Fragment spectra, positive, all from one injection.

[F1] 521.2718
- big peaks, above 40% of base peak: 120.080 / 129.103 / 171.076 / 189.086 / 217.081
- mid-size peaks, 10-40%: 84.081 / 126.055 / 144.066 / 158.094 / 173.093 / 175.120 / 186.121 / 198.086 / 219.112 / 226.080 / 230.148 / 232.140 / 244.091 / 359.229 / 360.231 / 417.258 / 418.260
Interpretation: By mass alone: 84.081 C5H10N+. Elutes at 179 s.

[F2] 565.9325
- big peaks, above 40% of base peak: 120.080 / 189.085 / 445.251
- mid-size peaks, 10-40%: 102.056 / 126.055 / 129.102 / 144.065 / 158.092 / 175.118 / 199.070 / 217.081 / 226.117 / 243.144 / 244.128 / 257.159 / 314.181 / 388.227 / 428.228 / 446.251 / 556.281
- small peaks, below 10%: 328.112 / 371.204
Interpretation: By mass alone: 102.056 C4H8NO2+. Elutes at 176 s.

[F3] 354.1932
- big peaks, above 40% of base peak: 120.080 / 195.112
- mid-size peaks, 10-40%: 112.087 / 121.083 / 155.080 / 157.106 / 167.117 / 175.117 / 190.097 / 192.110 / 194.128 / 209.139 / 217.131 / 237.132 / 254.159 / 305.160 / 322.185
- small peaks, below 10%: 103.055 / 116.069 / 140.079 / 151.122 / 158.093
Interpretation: By mass alone: 116.069 C5H10NO2+. Elutes at 197 s.

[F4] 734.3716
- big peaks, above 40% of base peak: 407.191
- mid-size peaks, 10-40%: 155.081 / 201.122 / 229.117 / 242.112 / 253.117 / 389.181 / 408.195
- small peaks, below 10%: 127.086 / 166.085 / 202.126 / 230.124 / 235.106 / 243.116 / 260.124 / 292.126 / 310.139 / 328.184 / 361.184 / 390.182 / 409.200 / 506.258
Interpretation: Ion formula probably C34H52N7O11+. Confidence 0.59. Elutes at 214 s.
Fragment ions: 127.086 = C6H11N2O+; 155.081 = C7H11N2O2+; 201.122 = C9H17N2O3+

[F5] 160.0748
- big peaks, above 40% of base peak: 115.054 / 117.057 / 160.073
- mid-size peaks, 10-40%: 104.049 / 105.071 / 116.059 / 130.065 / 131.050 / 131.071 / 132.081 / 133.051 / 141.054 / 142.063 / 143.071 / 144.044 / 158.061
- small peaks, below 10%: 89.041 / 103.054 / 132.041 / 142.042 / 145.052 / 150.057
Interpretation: Likely formula C10H9NO ([M+H]+, ion C10H10NO+). Confidence 0.82. Elutes at 25 s.
Candidates for C10H9NO [M+H]+, with the chance of each: 5-aminonaphthalen-1-ol, Nc1cccc2c(O)cccc12 (0.20); 4-aminonaphthalen-1-ol, Nc1ccc(O)c2ccccc12 (0.15); 8-Hydroxyquinaldine, Cc1ccc2cccc(O)c2n1 (0.06); none of these (0.59)
Fragment ions: 103.054 = C8H7+ loss of C2H3NO; 104.049 = C7H6N+ loss of C3H4O; 105.071 = C8H9+ loss of C2HNO; 115.054 = C9H7+ loss of CH3NO; 130.065 = C9H8N+ loss of CH2O; 131.050 = C9H7O+ loss of CH3N; 132.081 = C9H10N+ loss of CO; 144.044 = C9H6NO+ loss of CH4

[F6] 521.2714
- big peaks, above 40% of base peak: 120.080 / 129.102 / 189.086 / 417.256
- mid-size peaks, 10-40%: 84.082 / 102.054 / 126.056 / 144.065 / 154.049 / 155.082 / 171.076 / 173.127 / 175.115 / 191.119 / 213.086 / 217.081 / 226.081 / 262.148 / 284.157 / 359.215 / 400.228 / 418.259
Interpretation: Neutral losses: C6H10O5 to 359.215. By mass alone: 102.054 C4H8NO2+, 84.082 C5H10N+. Elutes at 184 s.

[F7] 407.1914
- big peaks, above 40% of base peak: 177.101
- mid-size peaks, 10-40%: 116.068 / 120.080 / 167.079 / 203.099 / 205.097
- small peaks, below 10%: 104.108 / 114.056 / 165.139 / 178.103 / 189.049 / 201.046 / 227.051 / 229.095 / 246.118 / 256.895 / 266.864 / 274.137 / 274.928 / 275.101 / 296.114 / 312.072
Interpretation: Ion formula probably C19H27N4O6+. Confidence 0.69. Elutes at 142 s.
Candidates for C19H26N4O6 [M+H]+, with the chance of each: NCC(=O)NC(Cc1ccccc1)C(=O)NC(CO)C(=O)N1CCCC1C(=O)O (0.40); none of these (0.60)
Fragment ions: 104.108 = C5H14NO+; 114.056 = C5H8NO2+; 120.080 = C8H10N+; 165.139 = C10H17N2+; 177.101 = C10H13N2O+; 189.049 = C6H9N2O5+; 205.097 = C11H13N2O2+; 296.114 = C14H18NO6+

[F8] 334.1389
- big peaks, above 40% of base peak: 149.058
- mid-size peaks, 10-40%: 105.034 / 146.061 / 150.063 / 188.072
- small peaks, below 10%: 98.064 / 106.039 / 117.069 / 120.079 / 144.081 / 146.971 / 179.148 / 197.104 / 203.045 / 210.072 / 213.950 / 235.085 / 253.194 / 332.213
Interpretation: Ion formula probably C16H20N3O5+. This scan alone may not settle the call. Confidence 0.83. Elutes at 137 s.
Fragment ions: 105.034 = C7H5O+; 117.069 = C9H9+; 120.079 = C8H10N+; 144.081 = C10H10N+; 146.061 = C9H8NO+; 149.058 = C9H9O2+; 188.072 = C11H10NO2+; 203.045 = C10H7N2O3+; 235.085 = C15H11N2O+ loss of CH9NO4

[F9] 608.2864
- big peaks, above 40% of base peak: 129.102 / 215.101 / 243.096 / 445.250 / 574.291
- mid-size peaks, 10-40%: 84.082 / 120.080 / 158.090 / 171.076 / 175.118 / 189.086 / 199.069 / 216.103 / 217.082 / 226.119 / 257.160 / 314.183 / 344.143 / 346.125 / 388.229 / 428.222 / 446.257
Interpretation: Neutral losses: C6H12O6 to 428.222. By mass alone: 84.082 C5H10N+. Elutes at 184 s.

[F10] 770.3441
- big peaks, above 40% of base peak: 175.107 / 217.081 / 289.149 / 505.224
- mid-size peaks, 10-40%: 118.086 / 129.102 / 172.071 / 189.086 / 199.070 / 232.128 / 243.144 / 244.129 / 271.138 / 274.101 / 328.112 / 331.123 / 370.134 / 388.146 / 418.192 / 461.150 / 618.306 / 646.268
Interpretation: By mass alone: 118.086 C5H12NO2+. Elutes at 190 s.

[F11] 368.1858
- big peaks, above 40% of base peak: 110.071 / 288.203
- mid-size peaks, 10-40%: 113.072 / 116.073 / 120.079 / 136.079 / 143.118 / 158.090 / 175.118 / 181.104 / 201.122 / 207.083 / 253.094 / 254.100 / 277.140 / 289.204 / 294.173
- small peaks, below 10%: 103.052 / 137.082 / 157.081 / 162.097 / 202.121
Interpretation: By mass alone: 113.072 C5H9N2O+. Elutes at 198 s.

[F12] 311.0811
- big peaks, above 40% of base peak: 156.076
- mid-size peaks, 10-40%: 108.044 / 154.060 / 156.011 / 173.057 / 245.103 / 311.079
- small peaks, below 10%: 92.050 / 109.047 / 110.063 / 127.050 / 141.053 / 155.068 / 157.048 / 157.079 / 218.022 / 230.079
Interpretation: [M+H]+ of C12H14N4O4S, probably Sulfadimethoxine, COc1cc(NS(=O)(=O)c2ccc(N)cc2)nc(OC)n1. Confidence 0.78. Elutes at 227 s.
Candidates for C12H14N4O4S [M+H]+, with the chance of each: Sulfadimethoxine, COc1cc(NS(=O)(=O)c2ccc(N)cc2)nc(OC)n1 (0.78); sulphamoprine, COc1cc(OC)nc(NS(=O)(=O)c2ccc(N)cc2)n1 (0.09); Sulfadoxine, COc1ncnc(NS(=O)(=O)c2ccc(N)cc2)c1OC (0.05); none of these (0.08)
Fragment ions: 92.050 = C6H6N+ (piece *c1ccc(N)cc1); 108.044 = C6H6NO+; 127.050 = C5H7N2O2+; 154.060 = C6H8N3O2+ (piece *Nc1cc(OC)nc(OC)n1); 156.011 = C6H6NO2S+ (piece *S(=O)(=O)c1ccc(N)cc1); 156.076 = C6H10N3O2+ (piece *Nc1cc(OC)nc(OC)n1); 173.057 = C6H9N2O4+; 218.022 = C6H8N3O4S+ (piece *S(=O)(=O)Nc1cc(OC)nc(OC)n1); 245.103 = C12H13N4O2+ loss of H2O2S; 311.079 = precursor

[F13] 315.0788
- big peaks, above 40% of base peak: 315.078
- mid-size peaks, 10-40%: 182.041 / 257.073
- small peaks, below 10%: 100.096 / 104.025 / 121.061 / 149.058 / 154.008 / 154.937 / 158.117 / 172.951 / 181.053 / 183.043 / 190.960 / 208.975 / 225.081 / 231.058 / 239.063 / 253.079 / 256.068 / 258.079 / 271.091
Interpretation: [M+Na]+ of C10H16N2O8; best candidate, uncertain: EDTA, O=C(O)CN(CCN(CC(=O)O)CC(=O)O)CC(=O)O. Confidence 0.58. Elutes at 19 s.
Candidates for C10H16N2O8 [M+Na]+, with the chance of each: EDTA, O=C(O)CN(CCN(CC(=O)O)CC(=O)O)CC(=O)O (0.58); none of these (0.42)
Fragment ions: 158.117 = C8H16NO2+; 182.041 = C6H9NNaO4+; 231.058 = C6H12N2NaO6+ loss of C4H4O2; 239.063 = C8H12N2NaO5+ loss of C2H4O3; 253.079 = C9H14N2NaO5+ loss of CH2O3; 257.073 = C8H14N2NaO6+ loss of C2H2O2; 271.091 = C9H16N2NaO6+ loss of CO2; 315.078 = precursor

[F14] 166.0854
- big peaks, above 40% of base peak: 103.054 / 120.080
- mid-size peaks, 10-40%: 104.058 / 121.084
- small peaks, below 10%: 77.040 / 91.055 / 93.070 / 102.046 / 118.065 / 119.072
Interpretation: [M+H]+ of C9H11NO2; best candidate, uncertain: Phenylalanine, NC(Cc1ccccc1)C(=O)O. Confidence 0.67. Elutes at 28 s.
Candidates for C9H11NO2 [M+H]+, with the chance of each: Phenylalanine, NC(Cc1ccccc1)C(=O)O (0.67); none of these (0.33)
Fragment ions: 91.055 = C7H7+ loss of C2H5NO2; 93.070 = C7H9+ loss of C2H3NO2; 103.054 = C8H7+ loss of CH5NO2; 120.080 = C8H10N+ loss of CH2O2

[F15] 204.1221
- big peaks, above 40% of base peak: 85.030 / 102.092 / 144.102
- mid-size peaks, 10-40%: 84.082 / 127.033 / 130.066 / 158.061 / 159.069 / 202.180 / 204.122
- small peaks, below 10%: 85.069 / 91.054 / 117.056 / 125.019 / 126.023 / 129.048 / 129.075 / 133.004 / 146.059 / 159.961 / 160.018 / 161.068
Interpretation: Ion formula probably C9H18NO4+. Confidence 0.85. Elutes at 21 s.
Fragment ions: 84.082 = C5H10N+; 85.030 = C4H5O2+; 91.054 = C7H7+; 102.092 = C5H12NO+; 144.102 = C7H14NO2+ loss of C2H4O2; 204.122 = precursor

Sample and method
Organism: Mus musculus
Acquired on: impact
Study design: Mouse caecum tissue extracts were profiled by untargeted LC-MS/MS to study metabolites linked to intestinal FXR agonism and colon cancer. Runs include healthy caecum samples, colorectal cancer samples, solvent blanks, wash runs and standard mixes.
Extract: methanol-water (1:1)
Material: caecum tissue
Method: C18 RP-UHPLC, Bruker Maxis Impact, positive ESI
Health: colorectal cancer
Project: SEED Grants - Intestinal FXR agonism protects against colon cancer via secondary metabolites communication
Keywords: SEED Grants, Mouse, GNPS, Metabolomics
